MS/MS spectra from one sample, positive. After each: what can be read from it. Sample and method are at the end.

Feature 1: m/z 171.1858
strong (>30%): 100.1122 [C6H14N+ (C4H9N lost)] 142.1468
medium (5-30%): 72.0811 [C4H10N+ (C6H13N lost)] 86.0965 [C5H12N+ (C5H11N lost)] 88.9527 89.0710 101.1156 113.1075 [C6H13N2+ (C4H10 lost)] 128.1437 [C8H18N+ (C2H5N lost)] 148.9772 150.0145 171.1858 [C10H23N2+ precursor]
weak (<5%): 72.0447 122.0194 130.9668 143.1498
Which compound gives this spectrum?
C10H23N2+; most likely C10H22N2 as [M+H]+. No structure assigned. Eluted at 186 s.
Structure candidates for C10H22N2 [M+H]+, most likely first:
N,N,N',N'-tetraethylethene-1,2-diamine, CCN(C=CN(CC)CC)CC: 17%
not listed: 83%

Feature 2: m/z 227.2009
strong (>30%): 71.0495 [C4H7O+] 81.0701 [C6H9+] 90.9767 95.0856 [C7H11+] 109.1014 [C8H13+] 209.1540 210.2220
medium (5-30%): 55.0547 [C4H7+] 57.0704 [C4H9+] 67.0546 [C5H7+] 69.0702 [C5H9+] 73.0399 79.0545 [C6H7+] 83.0857 [C6H11+] 85.0650 [C5H9O+] 93.0700 [C7H9+] 97.0649 [C6H9O+] 97.1013 [C7H13+] 99.0806 [C6H11O+] 107.0857 [C8H11+] 121.1015 [C9H13+] 123.1171 [C9H15+] 135.1172 147.1171 [C11H15+ (C3H12O2 lost)] 149.1326 [C11H17+ (C3H10O2 lost)] 210.1575 212.0659 227.2007 [C14H27O2+ precursor]
What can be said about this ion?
Composition C14H27O2+; not identified further. Eluted at 197 s.

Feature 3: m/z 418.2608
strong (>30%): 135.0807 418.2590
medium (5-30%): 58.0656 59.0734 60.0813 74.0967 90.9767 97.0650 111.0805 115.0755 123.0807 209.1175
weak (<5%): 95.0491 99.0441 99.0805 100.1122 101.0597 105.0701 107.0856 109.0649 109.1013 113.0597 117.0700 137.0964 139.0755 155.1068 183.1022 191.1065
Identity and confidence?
Low-mass fragments fit 137.0964 C9H13O+, 135.0807 C9H11O+, 123.0807 C8H11O+, 117.0700 C9H9+, 115.0755 C6H11O2+, 109.1013 C8H13+, 109.0649 C7H9O+, 107.0856 C8H11+, 105.0701 C8H9+, 100.1122 C6H14N+, 99.0805 C6H11O+, 97.0650 C6H9O+, 74.0967 C4H12N+, 60.0813 C3H10N+, 58.0656 C3H8N+. Candidate ion formulas, none certain: C24H36NO5+ 0.41. Eluted at 192 s.

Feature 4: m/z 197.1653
strong (>30%): 81.0701 [C6H9+] 95.0856 [C7H11+] 197.1653 [C11H21N2O+ precursor]
medium (5-30%): 57.0704 [C4H9+] 58.0656 [C3H8N+] 67.0546 [C5H7+] 69.0702 [C5H9+] 73.0400 [C2H5N2O+] 83.0857 [C6H11+] 85.0649 [C5H9O+] 93.0699 [C7H9+] 97.0650 [C6H9O+] 106.9920 107.0858 [C8H11+ (C3H10N2O lost)] 109.1013 [C8H13+ (C3H8N2O lost)] 113.0712 [C5H9N2O+ (C6H12 lost)] 121.1014 [C9H13+ (C2H8N2O lost)] 123.0807 [C8H11O+ (C3H10N2 lost)] 125.0028 135.1171 [C10H15+ (CH6N2O lost)] 137.0964 [C9H13O+ (C2H8N2 lost)] 137.1328 [C10H17+ (CH4N2O lost)] 153.1389 [C9H17N2+ (C2H4O lost)] 154.1593 [C10H20N+ (HNCO lost)] 158.0030 158.1541 [C9H20NO+ (C2HN lost)] 170.1780 179.1434
Annotation?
Ion formula probably C11H21N2O+. Another ion of the same compound would help confirm this. Eluted at 194 s.

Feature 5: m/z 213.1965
strong (>30%): 73.0399 [C2H5N2O+] 213.1964 [C12H25N2O+ precursor]
medium (5-30%): 55.0548 [C4H7+] 61.0401 67.0546 [C5H7+] 69.0702 [C5H9+] 71.0494 [C4H7O+] 81.0701 [C6H9+] 83.0857 [C6H11+] 85.0650 [C5H9O+] 93.0700 [C7H9+] 95.0856 [C7H11+] 97.0650 [C6H9O+] 97.1013 [C7H13+] 100.1121 [C6H14N+] 109.1014 [C8H13+] 121.1015 [C9H13+ (C3H12N2O lost)] 135.1171 [C10H15+ (C2H10N2O lost)] 161.1326 170.1905 [C11H24N+ (HNCO lost)] 177.1640
weak (<5%): 57.0704 [C4H9+] 111.0807 111.1170 [C8H15+] 119.0858 133.1014 137.1326 [C10H17+ (C2H8N2O lost)] 149.1326
What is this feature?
C12H25N2O+; most likely C12H24N2O as [M+H]+. No structure assigned. Eluted at 177 s.
Structure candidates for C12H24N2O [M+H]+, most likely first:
C=CCCCCCCCCCNC(N)=O (in silico): 20%
not listed: 80%

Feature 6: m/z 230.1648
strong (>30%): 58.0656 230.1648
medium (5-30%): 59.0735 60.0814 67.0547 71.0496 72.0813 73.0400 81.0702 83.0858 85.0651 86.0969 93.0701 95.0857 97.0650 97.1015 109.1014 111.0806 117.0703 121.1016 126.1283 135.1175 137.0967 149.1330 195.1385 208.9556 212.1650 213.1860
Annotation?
Low-mass fragments fit 149.1330 C11H17+, 135.1175 C10H15+, 126.1283 C8H16N+, 121.1016 C9H13+, 117.0703 C9H9+, 109.1014 C8H13+, 97.1015 C7H13+, 95.0857 C7H11+, 93.0701 C7H9+, 86.0969 C5H12N+, 83.0858 C6H11+, 81.0702 C6H9+, 72.0813 C4H10N+, 67.0547 C5H7+, 60.0814 C3H10N+, 58.0656 C3H8N+. Commonly read as 86.0969 (leucine or isoleucine immonium), though other structures fit. Eluted at 160 s.

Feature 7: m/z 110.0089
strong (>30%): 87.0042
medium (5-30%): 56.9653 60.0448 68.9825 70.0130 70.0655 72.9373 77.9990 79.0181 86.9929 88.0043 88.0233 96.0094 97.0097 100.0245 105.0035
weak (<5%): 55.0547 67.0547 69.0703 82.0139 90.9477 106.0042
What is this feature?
Likely magnesium adduct ion: MgC3H4NO2+. Eluted at 176 s.

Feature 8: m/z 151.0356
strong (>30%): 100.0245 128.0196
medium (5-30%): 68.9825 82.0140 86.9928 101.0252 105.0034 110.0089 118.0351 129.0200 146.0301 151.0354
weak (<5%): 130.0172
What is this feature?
Likely magnesium adduct ion: MgC5H7N2O2+. Eluted at 180 s.

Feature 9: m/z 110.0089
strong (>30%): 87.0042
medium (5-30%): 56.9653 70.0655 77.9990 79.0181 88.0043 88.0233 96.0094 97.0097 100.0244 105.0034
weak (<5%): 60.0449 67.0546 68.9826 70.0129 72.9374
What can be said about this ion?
Likely magnesium adduct ion: MgC3H4NO2+. Eluted at 198 s.

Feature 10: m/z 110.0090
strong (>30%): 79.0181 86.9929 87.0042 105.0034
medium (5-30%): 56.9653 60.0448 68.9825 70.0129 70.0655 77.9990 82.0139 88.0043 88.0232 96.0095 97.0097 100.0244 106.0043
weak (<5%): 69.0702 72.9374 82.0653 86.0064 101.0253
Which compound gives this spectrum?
Likely magnesium adduct ion: MgC3H4NO2+. Eluted at 154 s.

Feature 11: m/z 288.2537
strong (>30%): 90.9767 95.0856 [C7H11+] 288.2533 [C16H34NO3+ precursor]
medium (5-30%): 58.0656 67.0546 [C5H7+] 69.0451 69.0702 [C5H9+] 71.0495 [C4H7O+] 74.0967 81.0701 [C6H9+] 83.0857 [C6H11+] 85.0650 [C5H9O+] 93.0700 [C7H9+] 97.0650 [C6H9O+] 99.0806 [C6H11O+] 107.0857 [C8H11+] 109.1014 [C8H13+] 111.0806 [C7H11O+] 121.1014 [C9H13+] 123.0808 [C8H11O+] 133.1015 [C10H13+] 135.1172 [C10H15+] 147.1170 [C11H15+] 149.1328 [C11H17+] 183.1745 [C12H23O+] 220.9346 225.1852 [C14H25O2+ (C2H9NO lost)] 227.2007 [C14H27O2+ (C2H7NO lost)]
Best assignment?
Ion formula probably C16H34NO3+. Eluted at 195 s.

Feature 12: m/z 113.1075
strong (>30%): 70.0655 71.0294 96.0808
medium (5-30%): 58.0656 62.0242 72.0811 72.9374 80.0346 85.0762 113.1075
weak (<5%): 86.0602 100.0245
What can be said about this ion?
C6H13N2+; most likely C6H12N2 as [M+H]+. No structure assigned. Some main peaks are unassigned, so the spectrum may be mixed. Eluted at 195 s.

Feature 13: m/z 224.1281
strong (>30%): 93.0700 [C7H9+] 165.0547 [C9H9O3+ (C3H9N lost)] 224.1282 [C12H18NO3+ precursor]
medium (5-30%): 58.0656 [C3H8N+] 60.0813 [C3H10N+] 79.0545 [C6H7+] 81.0701 [C6H9+] 85.0649 [C5H9O+] 95.0856 [C7H11+] 97.0649 [C6H9O+] 100.1121 [C6H14N+] 107.0856 [C8H11+] 109.1014 [C8H13+] 112.1122 [C7H14N+] 113.9638 119.0857 [C9H11+] 121.0649 [C8H9O+] 121.1014 [C9H13+] 123.0807 [C8H11O+] 123.1171 [C9H15+] 141.9588 149.1326 [C11H17+ (CHNO3 lost)] 155.1178 155.9750 163.1119 [C11H15O+ (CH3NO2 lost)] 165.1640 177.9568 200.9727
Which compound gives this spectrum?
Ion formula probably C12H18NO3+. Eluted at 183 s.

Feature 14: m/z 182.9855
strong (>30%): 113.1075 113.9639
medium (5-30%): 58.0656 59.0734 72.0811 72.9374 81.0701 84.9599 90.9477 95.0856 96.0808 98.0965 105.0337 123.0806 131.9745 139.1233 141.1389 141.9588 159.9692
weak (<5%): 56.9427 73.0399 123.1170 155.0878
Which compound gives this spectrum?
Reads as inorganic or metal-containing ion. Eluted at 194 s.

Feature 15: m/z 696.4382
strong (>30%): 89.0598 [C4H9O2+] 133.0862 [C6H13O3+]
medium (5-30%): 87.0442 [C4H7O2+] 177.1125 [C8H17O4+]
weak (<5%): 90.0631 131.0706 134.0896
What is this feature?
[M+NH4]+ of C30H62O16, probably HO-PEG15-OH, OCCOCCOCCOCCOCCOCCOCCOCCOCCOCCOCCOCCOCCOCCOCCO. Class: Organooxygen compounds. Eluted at 173 s.
Structure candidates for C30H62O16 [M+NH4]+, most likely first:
HO-PEG15-OH, OCCOCCOCCOCCOCCOCCOCCOCCOCCOCCOCCOCCOCCOCCOCCO: 89%
not listed: 11%

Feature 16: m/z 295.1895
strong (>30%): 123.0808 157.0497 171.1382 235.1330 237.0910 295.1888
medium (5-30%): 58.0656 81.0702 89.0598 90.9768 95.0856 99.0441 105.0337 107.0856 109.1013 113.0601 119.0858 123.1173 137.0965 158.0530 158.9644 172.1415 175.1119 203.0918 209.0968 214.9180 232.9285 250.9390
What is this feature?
Ion formula probably C15H28NaO4+. Another ion of the same compound would help confirm this. Eluted at 189 s.

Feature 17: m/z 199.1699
strong (>30%): 67.0546 [C5H7+] 69.0703 [C5H9+] 71.0495 [C4H7O+] 81.0701 [C6H9+] 85.0649 [C5H9O+] 95.0856 [C7H11+] 97.0649 [C6H9O+] 106.9921 125.0028 128.9510 147.1171 [C11H15+ (CH8O2 lost)] 158.1541 170.1780 199.1698 [C12H23O2+ precursor]
medium (5-30%): 55.0548 [C4H7+] 74.0967 83.0857 [C6H11+] 93.0699 [C7H9+] 107.0856 [C8H11+ (C4H12O2 lost)] 109.1014 [C8H13+ (C4H10O2 lost)] 121.1014 [C9H13+ (C3H10O2 lost)] 123.1171 [C9H15+ (C3H8O2 lost)] 128.1437 141.1389 146.9615 158.0031 158.9615 165.1275 [C11H17O+ (CH6O lost)]
Identity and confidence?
C12H23O2+; most likely C12H22O2 as [M+H]+. No structure assigned. Eluted at 190 s.

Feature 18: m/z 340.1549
strong (>30%): 58.0656 [C3H8N+] 281.0809 [C17H13O4+ (C3H9N lost)] 340.1544 [C20H22NO4+ precursor]
medium (5-30%): 59.0735 60.0812 [C3H10N+] 73.0651 [C4H9O+] 74.0968 [C4H12N+] 80.9480 89.0599 90.9767 95.0856 [C7H11+] 97.0650 [C6H9O+] 99.0442 [C5H7O2+] 101.0598 [C5H9O2+] 107.0857 [C8H11+] 111.0805 [C7H11O+] 113.0599 [C6H9O2+] 117.0702 [C9H9+] 119.0495 [C8H7O+] 123.0419 123.0806 [C8H11O+] 139.0758 [C8H11O2+] 149.0235 [C8H5O3+] 179.1067 [C11H15O2+] 235.1337 [C14H19O3+] 253.0858 [C16H13O3+ (C4H9NO lost)] 282.0839 305.1749
What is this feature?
Ion formula probably C20H22NO4+. This scan alone may not settle the call. Eluted at 192 s.

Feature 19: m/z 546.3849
strong (>30%): 59.0496 [C3H7O+] 89.0598 [C4H9O2+] 133.0861 [C6H13O3+]
medium (5-30%): 73.0287 [C3H5O2+] 87.0444 [C4H7O2+] 91.8910 97.0649 [C6H9O+] 97.1016 [C7H13+] 101.0601 [C5H9O2+] 103.0755 [C5H11O2+] 115.0757 [C6H11O2+] 123.0810 [C8H11O+] 134.0896 139.0756 [C8H11O2+] 147.1021 [C7H15O3+] 177.1125 [C8H17O4+] 407.0087 425.3293
weak (<5%): 74.0968 85.0651 [C5H9O+] 114.1001 131.1072 [C7H15O2+] 147.9628 272.9092 301.1035 331.8762 365.2673 395.8845
What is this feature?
Ion formula probably C25H56NO11+. Eluted at 201 s.
Structure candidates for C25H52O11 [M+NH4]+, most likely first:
CCCCOCCOCCOCCOCCOCCOCCOCCOCCOCCOCCOC: 24%
not listed: 76%

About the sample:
MS platform: Q Exactive
Study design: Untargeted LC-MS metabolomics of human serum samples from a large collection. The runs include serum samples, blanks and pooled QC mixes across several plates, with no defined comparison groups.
Run details: run type: blank
Project: U19 T1000 Serum Untargeted Metabolomics
Tags: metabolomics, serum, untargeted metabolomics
